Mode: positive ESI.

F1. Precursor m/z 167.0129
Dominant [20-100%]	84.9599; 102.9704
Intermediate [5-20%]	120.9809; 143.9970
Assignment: Reads as inorganic or metal-containing ion. RT = 1.4 min

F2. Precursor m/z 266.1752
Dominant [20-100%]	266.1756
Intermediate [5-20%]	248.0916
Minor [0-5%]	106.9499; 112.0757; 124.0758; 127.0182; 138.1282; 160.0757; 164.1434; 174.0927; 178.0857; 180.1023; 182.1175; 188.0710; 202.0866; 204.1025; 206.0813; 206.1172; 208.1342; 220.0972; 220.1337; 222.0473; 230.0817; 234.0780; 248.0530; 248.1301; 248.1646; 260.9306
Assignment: Composition C15H24NO3+; not identified further. A better scan would help confirm this. RT = 1.6 min

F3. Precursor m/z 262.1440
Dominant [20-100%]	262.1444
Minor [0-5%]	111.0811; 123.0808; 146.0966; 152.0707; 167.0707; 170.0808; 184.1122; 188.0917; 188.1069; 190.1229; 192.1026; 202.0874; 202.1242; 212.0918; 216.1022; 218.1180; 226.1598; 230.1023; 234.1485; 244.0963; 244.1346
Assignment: Composition C15H20NO3+; not identified further. RT = 1.8 min.
Peak assignments: 111.0811 C7H11O+ (C8H9NO2 lost); 123.0808 C8H11O+ (C7H9NO2 lost); 146.0966 C10H12N+ (C5H8O3 lost); 152.0707 C8H10NO2+ (C7H10O lost); 167.0707 C9H11O3+ (C6H9N lost); 170.0808 C8H12NO3+ (C7H8 lost); 184.1122 C13H14N+ (C2H6O3 lost); 188.1069 C12H14NO+ (C3H6O2 lost); 190.1229 C12H16NO+ (C3H4O2 lost); 192.1026 C11H14NO2+ (C4H6O lost); 202.0874 C12H12NO2+ (C3H8O lost); 216.1022 C13H14NO2+ (C2H6O lost); 218.1180 C13H16NO2+ (C2H4O lost); 234.1485 C14H20NO2+ (CO lost); 262.1444 C15H20NO3+ (precursor)

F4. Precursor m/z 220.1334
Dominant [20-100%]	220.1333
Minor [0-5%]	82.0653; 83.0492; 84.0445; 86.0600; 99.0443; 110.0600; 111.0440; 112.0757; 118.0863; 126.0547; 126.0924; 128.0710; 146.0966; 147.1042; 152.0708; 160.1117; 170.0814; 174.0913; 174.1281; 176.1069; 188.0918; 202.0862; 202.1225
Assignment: Ion C13H18NO2+, likely [M+H]+ of C13H17NO2; structure open. RT = 1.9 min.
Peak assignments: 82.0653 C5H8N+ (C8H10O2 lost); 83.0492 C5H7O+ (C8H11NO lost); 84.0445 C4H6NO+ (C9H12O lost); 86.0600 C4H8NO+ (C9H10O lost); 99.0443 C5H7O2+ (C8H11N lost); 110.0600 C6H8NO+ (C7H10O lost); 111.0440 C6H7O2+ (C7H11N lost); 112.0757 C6H10NO+ (C7H8O lost); 118.0863 C5H12NO2+ (C8H6 lost); 126.0547 C6H8NO2+ (C7H10 lost); 126.0924 C7H12NO+ (C6H6O lost); 128.0710 C6H10NO2+ (C7H8 lost); 146.0966 C10H12N+ (C3H6O2 lost); 147.1042 C10H13N+•; 152.0708 C8H10NO2+ (C5H8 lost); 160.1117 C11H14N+ (C2H4O2 lost); 174.0913 C11H12NO+ (C2H6O lost); 174.1281 C12H16N+ (CH2O2 lost); 176.1069 C11H14NO+ (C2H4O lost); 202.1225 C13H16NO+ (H2O lost); 220.1333 C13H18NO2+ (precursor)

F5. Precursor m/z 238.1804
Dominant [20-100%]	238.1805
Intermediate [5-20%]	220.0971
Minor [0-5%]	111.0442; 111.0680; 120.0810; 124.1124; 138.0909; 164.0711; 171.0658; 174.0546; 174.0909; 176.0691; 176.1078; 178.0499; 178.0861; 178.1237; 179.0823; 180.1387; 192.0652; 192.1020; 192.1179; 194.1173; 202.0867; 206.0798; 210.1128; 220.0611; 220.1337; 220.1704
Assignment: Fragments with one fitting formula: 124.1124 C8H14N+, 120.0810 C8H10N+, 111.0442 C6H7O2+. RT = 1.9 min

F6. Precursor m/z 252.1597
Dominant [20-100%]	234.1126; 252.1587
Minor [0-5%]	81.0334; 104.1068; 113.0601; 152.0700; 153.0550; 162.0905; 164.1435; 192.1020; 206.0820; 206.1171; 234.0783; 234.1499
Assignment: Tentative composition C14H22NO3+. RT = 2.1 min

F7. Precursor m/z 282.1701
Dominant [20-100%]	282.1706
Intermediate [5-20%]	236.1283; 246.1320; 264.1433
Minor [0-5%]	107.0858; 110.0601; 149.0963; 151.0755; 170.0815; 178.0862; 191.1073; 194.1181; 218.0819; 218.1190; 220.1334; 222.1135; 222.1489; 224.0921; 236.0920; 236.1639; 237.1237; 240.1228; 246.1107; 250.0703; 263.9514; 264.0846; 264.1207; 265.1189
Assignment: Tentative composition C15H24NO4+. RT = 2.1 min

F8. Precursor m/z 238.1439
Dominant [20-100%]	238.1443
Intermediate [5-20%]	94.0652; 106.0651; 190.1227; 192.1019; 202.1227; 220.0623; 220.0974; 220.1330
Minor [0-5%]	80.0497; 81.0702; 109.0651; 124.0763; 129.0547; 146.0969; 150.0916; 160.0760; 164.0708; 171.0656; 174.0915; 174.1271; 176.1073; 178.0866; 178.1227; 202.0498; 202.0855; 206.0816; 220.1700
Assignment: Composition C13H20NO3+; not identified further. RT = 2.2 min.
Peak assignments: 80.0497 C5H6N+ (C8H14O3 lost); 81.0702 C6H9+ (C7H11NO3 lost); 94.0652 C6H8N+ (C7H12O3 lost); 106.0651 C7H8N+ (C6H12O3 lost); 109.0651 C7H9O+ (C6H11NO2 lost); 124.0763 C7H10NO+ (C6H10O2 lost); 129.0547 C6H9O3+ (C7H11N lost); 146.0969 C10H12N+ (C3H8O3 lost); 150.0916 C9H12NO+ (C4H8O2 lost); 160.0760 C10H10NO+ (C3H10O2 lost); 164.0708 C9H10NO2+ (C4H10O lost); 174.0915 C11H12NO+ (C2H8O2 lost); 174.1271 C12H16N+ (CH2O2 + H2O lost); 176.1073 C11H14NO+ (C2H6O2 lost); 178.0866 C10H12NO2+ (C3H8O lost); 178.1227 C11H16NO+ (C2H4O2 lost); 190.1227 C12H16NO+ (CH4O2 lost); 192.1019 C11H14NO2+ (C2H6O lost); 202.1227 C13H16NO+ (2 H2O lost); 220.1330 C13H18NO2+ (H2O lost); 238.1443 C13H20NO3+ (precursor)

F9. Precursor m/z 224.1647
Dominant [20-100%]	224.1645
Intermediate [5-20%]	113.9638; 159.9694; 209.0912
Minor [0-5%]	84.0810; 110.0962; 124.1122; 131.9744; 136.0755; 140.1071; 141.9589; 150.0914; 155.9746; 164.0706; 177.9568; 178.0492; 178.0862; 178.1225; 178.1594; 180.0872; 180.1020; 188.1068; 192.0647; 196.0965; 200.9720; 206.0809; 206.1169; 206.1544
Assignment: Tentative composition C13H22NO2+. A better scan would help confirm this. RT = 2.2 min

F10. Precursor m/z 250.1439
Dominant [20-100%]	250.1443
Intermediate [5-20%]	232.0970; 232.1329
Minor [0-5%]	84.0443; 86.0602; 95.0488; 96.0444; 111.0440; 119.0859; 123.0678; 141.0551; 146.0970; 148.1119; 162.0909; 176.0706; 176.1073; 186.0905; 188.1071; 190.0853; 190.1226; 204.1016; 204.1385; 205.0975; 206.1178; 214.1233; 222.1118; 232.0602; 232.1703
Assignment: Composition C14H20NO3+; not identified further. RT = 2.2 min.
Peak assignments: 84.0443 C4H6NO+ (C10H14O2 lost); 86.0602 C4H8NO+ (C10H12O2 lost); 95.0488 C6H7O+ (C8H13NO2 lost); 96.0444 C5H6NO+ (C9H14O2 lost); 111.0440 C6H7O2+ (C8H13NO lost); 119.0859 C9H11+ (C5H9NO3 lost); 141.0551 C7H9O3+ (C7H11N lost); 146.0970 C10H12N+ (C4H8O3 lost); 148.1119 C10H14N+ (C4H6O3 lost); 162.0909 C10H12NO+ (C4H8O2 lost); 176.0706 C10H10NO2+ (C4H10O lost); 176.1073 C11H14NO+ (C3H6O2 lost); 186.0905 C12H12NO+ (C2H8O2 lost); 188.1071 C12H14NO+ (C2H6O2 lost); 190.1226 C12H16NO+ (C2H4O2 lost); 204.1016 C12H14NO2+ (C2H6O lost); 204.1385 C13H18NO+ (CH2O2 lost); 206.1178 C12H16NO2+ (C2H4O lost); 214.1233 C14H16NO+ (2 H2O lost); 222.1118 C12H16NO3+ (C2H4 lost); 232.1329 C14H18NO2+ (H2O lost); 250.1443 C14H20NO3+ (precursor)

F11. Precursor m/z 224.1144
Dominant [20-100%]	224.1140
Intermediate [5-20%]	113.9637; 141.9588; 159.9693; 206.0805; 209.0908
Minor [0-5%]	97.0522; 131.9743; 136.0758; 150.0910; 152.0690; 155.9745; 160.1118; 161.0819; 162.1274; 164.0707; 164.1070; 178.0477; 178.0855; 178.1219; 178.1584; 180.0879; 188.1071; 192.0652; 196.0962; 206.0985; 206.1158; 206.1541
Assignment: Tentative composition C9H14N5O2+. The call may need more than this one scan. RT = 2.2 min

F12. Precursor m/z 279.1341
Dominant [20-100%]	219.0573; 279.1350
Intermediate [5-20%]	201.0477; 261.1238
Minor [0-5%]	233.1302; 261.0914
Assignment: Composition C14H19N2O4+; not identified further. A better scan would help confirm this. RT = 2.2 min

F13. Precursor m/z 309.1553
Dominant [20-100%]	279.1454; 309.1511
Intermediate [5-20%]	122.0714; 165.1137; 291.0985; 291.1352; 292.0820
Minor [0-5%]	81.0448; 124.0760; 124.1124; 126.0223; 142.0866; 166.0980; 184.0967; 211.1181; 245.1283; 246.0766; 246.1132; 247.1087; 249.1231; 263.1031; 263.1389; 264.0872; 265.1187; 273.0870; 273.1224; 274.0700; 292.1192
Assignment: Neutral losses: CH2O to 279.1454. Fragments with one fitting formula: 166.0980 C8H12N3O+, 165.1137 C8H13N4+, 142.0866 C7H12NO2+, 124.1124 C8H14N+, 124.0760 C7H10NO+, 122.0714 C6H8N3+, 81.0448 C4H5N2+. RT = 2.2 min

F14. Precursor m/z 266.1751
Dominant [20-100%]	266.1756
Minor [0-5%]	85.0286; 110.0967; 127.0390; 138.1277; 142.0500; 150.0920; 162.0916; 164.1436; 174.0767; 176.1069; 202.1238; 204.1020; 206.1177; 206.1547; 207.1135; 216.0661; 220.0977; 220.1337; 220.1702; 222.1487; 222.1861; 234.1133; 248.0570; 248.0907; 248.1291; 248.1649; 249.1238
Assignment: Tentative composition C15H24NO3+. RT = 2.3 min.
Peak assignments: 85.0286 C4H5O2+ (C11H19NO lost); 110.0967 C7H12N+ (C8H12O3 lost); 127.0390 C6H7O3+ (C9H17N lost); 138.1277 C9H16N+ (C6H8O3 lost); 142.0500 C6H8NO3+ (C9H16 lost); 150.0920 C9H12NO+ (C6H12O2 lost); 162.0916 C10H12NO+ (C5H12O2 lost); 164.1436 C11H18N+ (C4H6O3 lost); 176.1069 C11H14NO+ (C4H10O2 lost); 204.1020 C12H14NO2+ (C3H10O lost); 206.1177 C12H16NO2+ (C3H8O lost); 206.1547 C13H20NO+ (C2H4O2 lost); 220.1337 C13H18NO2+ (C2H6O lost); 220.1702 C14H22NO+ (CH2O2 lost); 222.1487 C13H20NO2+ (C2H4O lost); 222.1861 C14H24NO+ (CO2 lost); 248.1649 C15H22NO2+ (H2O lost); 266.1756 C15H24NO3+ (precursor)

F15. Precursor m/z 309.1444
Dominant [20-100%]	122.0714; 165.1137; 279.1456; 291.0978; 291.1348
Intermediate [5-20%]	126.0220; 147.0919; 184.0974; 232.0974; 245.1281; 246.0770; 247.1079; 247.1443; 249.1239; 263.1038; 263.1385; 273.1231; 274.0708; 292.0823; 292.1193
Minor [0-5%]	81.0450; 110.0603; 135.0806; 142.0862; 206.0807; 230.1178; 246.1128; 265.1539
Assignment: Neutral losses: H2O to 291.1348, 2 H2O to 273.1231. Fragments with one fitting formula: 165.1137 C8H13N4+, 147.0919 C9H11N2+, 122.0714 C6H8N3+. RT = 2.3 min

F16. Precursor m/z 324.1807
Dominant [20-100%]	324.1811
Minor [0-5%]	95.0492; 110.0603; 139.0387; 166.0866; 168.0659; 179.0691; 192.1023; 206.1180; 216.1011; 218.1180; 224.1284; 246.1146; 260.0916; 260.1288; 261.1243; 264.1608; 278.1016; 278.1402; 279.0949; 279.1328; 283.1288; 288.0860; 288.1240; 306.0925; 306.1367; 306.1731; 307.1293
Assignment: Tentative composition C17H26NO5+. RT = 2.3 min

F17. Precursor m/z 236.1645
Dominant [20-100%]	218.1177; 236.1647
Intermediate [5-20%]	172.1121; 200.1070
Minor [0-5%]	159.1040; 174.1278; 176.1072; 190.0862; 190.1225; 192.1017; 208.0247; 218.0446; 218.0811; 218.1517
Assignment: Tentative composition C14H22NO2+. RT = 2.3 min

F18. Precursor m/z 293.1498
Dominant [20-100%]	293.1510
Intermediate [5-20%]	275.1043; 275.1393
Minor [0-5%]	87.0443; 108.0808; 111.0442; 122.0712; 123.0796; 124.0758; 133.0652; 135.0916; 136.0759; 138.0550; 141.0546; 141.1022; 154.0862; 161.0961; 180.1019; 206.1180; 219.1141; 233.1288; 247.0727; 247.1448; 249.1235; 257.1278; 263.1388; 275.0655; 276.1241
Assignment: Tentative composition C15H21N2O4+. RT = 2.4 min.
Peak assignments: 87.0443 C4H7O2+; 108.0808 C7H10N+ (C8H11NO4 lost); 111.0442 C6H7O2+ (C9H14N2O2 lost); 123.0796 C8H11O+ (C7H10N2O3 lost); 124.0758 C7H10NO+ (C8H11NO3 lost); 133.0652 C9H9O+ (C6H12N2O3 lost); 135.0916 C8H11N2+ (C7H10O4 lost); 136.0759 C8H10NO+ (C7H11NO3 lost); 138.0550 C7H8NO2+ (C8H13NO2 lost); 141.0546 C7H9O3+ (C8H12N2O lost); 141.1022 C7H13N2O+ (C8H8O3 lost); 154.0862 C8H12NO2+ (C7H9NO2 lost); 161.0961 C11H13O+ (C4H8N2O3 lost); 180.1019 C10H14NO2+ (C5H7NO2 lost); 206.1180 C12H16NO2+ (C3H5NO2 lost); 233.1288 C13H17N2O2+ (C2H4O2 lost); 247.1448 C14H19N2O2+ (CH2O2 lost); 249.1235 C13H17N2O3+ (C2H4O lost); 257.1278 C15H17N2O2+ (2 H2O lost); 263.1388 C14H19N2O3+ (CH2O lost); 275.1393 C15H19N2O3+ (H2O lost); 276.1241 C15H18NO4+ (NH3 lost); 293.1510 C15H21N2O4+ (precursor)

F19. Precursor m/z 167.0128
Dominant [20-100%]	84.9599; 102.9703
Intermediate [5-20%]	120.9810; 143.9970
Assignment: Reads as inorganic or metal-containing ion. RT = 2.4 min

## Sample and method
Source given for the study: environmental samples
Acquired on: Q Exactive
Material: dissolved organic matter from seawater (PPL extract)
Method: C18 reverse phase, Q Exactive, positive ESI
Extract: solid phase extraction (PPL), methanol
Study: Lab ETNP 2017 and 2018
MassIVE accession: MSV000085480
